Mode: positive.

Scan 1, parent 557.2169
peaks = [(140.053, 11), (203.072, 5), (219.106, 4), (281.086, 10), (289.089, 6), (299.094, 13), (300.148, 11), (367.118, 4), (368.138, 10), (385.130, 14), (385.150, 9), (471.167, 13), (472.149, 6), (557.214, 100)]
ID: [M+Na]+ of C24H38O13, probably CC(O)CC(=O)OC(C)CC(=O)OC(C)CC(=O)OC(C)CC(=O)OC(C)CC(=O)OC(C)CC(=O)O. Class: Carboxylic acids and derivatives. A better scan would help confirm this. Retention time: 1.8 min.
Chance of each structure for C24H38O13 [M+Na]+: CC(O)CC(=O)OC(C)CC(=O)OC(C)CC(=O)OC(C)CC(=O)OC(C)CC(=O)OC(C)CC(=O)O (0.75); not listed (0.25)
Peak assignments: m/z 299.094 C10H19O10+; m/z 385.150 C18H25O9+; m/z 557.214 C24H38NaO13+ (precursor)

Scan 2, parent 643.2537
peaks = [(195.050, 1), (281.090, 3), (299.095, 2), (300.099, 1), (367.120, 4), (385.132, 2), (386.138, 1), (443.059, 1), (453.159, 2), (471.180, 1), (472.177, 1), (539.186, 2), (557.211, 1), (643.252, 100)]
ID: [M+Na]+ of C28H44O15, probably CC(O)CC(=O)OC(C)CC(=O)OC(C)CC(=O)OC(C)CC(=O)OC(C)CC(=O)OC(C)CC(=O)OC(C)CC(=O)O. Class: Carboxylic acids and derivatives. A better scan would help confirm this. Retention time: 1.9 min.
Chance of each structure for C28H44O15 [M+Na]+: CC(O)CC(=O)OC(C)CC(=O)OC(C)CC(=O)OC(C)CC(=O)OC(C)CC(=O)OC(C)CC(=O)OC(C)CC(=O)O (0.75); not listed (0.25)
Peak assignments: m/z 195.050 C6H11O7+; m/z 299.095 C10H19O10+; m/z 643.252 C28H44NaO15+ (precursor)

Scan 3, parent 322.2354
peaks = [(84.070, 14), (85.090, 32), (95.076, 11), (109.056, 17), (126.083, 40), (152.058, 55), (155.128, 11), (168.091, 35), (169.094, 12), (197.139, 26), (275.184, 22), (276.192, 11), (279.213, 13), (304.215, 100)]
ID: Best ion formula, uncertain: C19H32NO3+. A better scan would help confirm this. Much of the strong signal is not assigned to this ion. Retention time: 2.0 min.

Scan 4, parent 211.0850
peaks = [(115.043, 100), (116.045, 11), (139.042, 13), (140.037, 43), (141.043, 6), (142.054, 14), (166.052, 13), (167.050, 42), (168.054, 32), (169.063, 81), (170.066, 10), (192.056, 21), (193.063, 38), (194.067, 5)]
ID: Best ion formula, uncertain: C13H11N2O+. A better scan would help confirm this. Retention time: 1.9 min.

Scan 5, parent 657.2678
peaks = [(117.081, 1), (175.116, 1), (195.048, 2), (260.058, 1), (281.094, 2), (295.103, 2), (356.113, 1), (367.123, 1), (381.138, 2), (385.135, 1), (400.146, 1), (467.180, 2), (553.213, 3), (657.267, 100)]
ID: Ion C29H46NaO15+, likely [M+Na]+ of C29H46O15; structure open. Class: Carboxylic acids and derivatives. This ion alone may not settle the call. Retention time: 2.0 min.
Peak assignments: m/z 195.048 C6H11O7+; m/z 295.103 C11H19O9+; m/z 385.135 C14H25O12+; m/z 657.267 C29H46NaO15+ (precursor)

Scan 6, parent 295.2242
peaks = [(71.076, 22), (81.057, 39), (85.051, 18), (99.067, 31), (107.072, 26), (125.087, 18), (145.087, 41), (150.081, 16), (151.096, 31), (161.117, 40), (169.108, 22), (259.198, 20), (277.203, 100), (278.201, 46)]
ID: Best ion formula, uncertain: C18H31O3+. A better scan would help confirm this. Retention time: 1.9 min.

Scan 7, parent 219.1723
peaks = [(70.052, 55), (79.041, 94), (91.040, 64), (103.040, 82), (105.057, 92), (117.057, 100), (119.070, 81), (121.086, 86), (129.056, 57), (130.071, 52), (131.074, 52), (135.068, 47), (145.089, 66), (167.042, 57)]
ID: Composition C15H23O+; not identified further. A better scan would help confirm this. Much of the strong signal is not assigned to this ion. Retention time: 1.8 min.

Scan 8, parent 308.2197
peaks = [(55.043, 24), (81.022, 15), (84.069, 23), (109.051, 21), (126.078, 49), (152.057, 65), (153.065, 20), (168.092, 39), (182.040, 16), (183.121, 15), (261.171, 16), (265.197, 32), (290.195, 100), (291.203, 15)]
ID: Best ion formula, uncertain: C18H30NO3+. A better scan would help confirm this. Much of the strong signal is not assigned to this ion. Retention time: 1.9 min.

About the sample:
Species: Antarctic bacteria
Instrument: Agilent QTOF
Preparation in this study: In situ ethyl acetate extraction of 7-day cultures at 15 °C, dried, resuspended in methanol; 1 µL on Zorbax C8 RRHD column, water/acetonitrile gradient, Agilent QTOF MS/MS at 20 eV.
Sample: treatment: untreated control; medium: GYA
Data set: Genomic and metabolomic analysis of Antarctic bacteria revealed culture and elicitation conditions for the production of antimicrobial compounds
